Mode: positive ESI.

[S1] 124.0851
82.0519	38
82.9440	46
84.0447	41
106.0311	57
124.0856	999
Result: Tentative composition C4H11N3Na+. This scan alone may not settle the call. It comes off at 8.1 min.

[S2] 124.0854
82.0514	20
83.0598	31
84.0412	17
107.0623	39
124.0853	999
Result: Tentative composition C4H11N3Na+. This scan alone may not settle the call. It comes off at 8.5 min.

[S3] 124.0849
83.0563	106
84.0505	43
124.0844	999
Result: Tentative composition C4H11N3Na+. This scan alone may not settle the call. It comes off at 7.9 min.

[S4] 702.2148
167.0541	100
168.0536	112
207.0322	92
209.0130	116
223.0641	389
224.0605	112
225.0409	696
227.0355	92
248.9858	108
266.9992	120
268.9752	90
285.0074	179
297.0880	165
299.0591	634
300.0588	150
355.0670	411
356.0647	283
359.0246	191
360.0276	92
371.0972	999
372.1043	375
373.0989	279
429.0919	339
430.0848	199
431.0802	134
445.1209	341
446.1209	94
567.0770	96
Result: Likely siloxane background ion. It comes off at 7.9 min.

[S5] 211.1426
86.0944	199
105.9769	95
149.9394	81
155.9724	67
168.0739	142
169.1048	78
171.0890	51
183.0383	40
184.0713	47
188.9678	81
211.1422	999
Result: The ion is C11H19N2O2+. This scan alone may not settle the call. It comes off at 8.0 min.

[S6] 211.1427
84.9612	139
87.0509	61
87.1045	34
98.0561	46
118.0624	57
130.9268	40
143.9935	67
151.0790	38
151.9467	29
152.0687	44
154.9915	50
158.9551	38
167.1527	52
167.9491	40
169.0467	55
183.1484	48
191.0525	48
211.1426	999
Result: The ion is C11H19N2O2+. This scan alone may not settle the call. It comes off at 6.5 min.

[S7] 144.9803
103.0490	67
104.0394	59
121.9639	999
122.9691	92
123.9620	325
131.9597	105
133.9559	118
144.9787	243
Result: Tentative composition C2H7ClO3P+. This scan alone may not settle the call. Much of the strong signal is not assigned to this ion. It comes off at 9.3 min.

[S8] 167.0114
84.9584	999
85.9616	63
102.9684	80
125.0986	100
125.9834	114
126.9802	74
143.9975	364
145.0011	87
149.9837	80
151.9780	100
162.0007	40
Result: Likely inorganic or metal-containing ion. It comes off at 5.8 min.

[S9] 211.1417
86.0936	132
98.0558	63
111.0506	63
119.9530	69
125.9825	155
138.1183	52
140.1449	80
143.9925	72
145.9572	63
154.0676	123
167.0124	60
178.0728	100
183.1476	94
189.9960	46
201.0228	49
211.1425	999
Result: Tentative composition C9H20N2NaO2+. This scan alone may not settle the call. It comes off at 6.5 min.

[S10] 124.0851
83.0592	34	C4H7N2+ (H4NNa lost)
84.0415	55
107.0584	51	C4H8N2Na+ (NH3 lost)
124.0843	999	precursor
Result: Ion C4H11N3Na+, likely [M+Na]+ of C4H11N3; structure open. This scan alone may not settle the call. It comes off at 8.1 min.

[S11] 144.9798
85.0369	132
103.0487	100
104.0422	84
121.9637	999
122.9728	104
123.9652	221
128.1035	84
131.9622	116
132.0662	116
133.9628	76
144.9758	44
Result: Likely inorganic or metal-containing ion. It comes off at 8.7 min.

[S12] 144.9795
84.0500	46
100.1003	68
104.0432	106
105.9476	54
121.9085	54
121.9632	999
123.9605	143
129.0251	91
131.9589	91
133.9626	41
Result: Likely inorganic or metal-containing ion. It comes off at 9.3 min.

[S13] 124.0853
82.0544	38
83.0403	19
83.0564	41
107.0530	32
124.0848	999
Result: Tentative composition C4H11N3Na+. This scan alone may not settle the call. It comes off at 8.4 min.

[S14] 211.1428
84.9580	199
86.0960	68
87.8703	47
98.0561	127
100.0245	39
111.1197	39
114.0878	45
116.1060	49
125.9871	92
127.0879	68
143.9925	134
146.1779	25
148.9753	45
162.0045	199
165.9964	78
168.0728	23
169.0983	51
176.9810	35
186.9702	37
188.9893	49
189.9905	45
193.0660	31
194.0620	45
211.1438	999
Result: Tentative composition C11H19N2O2+. This scan alone may not settle the call. It comes off at 5.9 min.

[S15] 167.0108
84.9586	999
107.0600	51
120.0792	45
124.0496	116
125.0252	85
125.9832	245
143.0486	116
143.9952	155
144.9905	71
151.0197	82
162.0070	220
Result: Likely inorganic or metal-containing ion. It comes off at 5.8 min.

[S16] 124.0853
83.0596	104	C4H7N2+ (H4NNa lost)
107.0597	84
124.0850	999	precursor
Result: Ion C4H11N3Na+, likely [M+Na]+ of C4H11N3; structure open. This scan alone may not settle the call. It comes off at 8.2 min.

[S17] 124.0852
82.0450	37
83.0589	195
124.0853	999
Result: Ion C4H11N3Na+, likely [M+Na]+ of C4H11N3; structure open. This scan alone may not settle the call. It comes off at 8.1 min.

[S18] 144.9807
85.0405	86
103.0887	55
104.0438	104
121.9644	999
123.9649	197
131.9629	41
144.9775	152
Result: Tentative composition C2H7ClO3P+. This scan alone may not settle the call. Much of the strong signal is not assigned to this ion. It comes off at 8.9 min.

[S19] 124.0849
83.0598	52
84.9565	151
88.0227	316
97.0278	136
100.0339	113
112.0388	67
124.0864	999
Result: No confident formula. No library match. It comes off at 6.1 min.

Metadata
Mass spectrometer: maXis
Sample: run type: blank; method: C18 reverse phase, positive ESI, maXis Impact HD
Title: HMP cultures full set
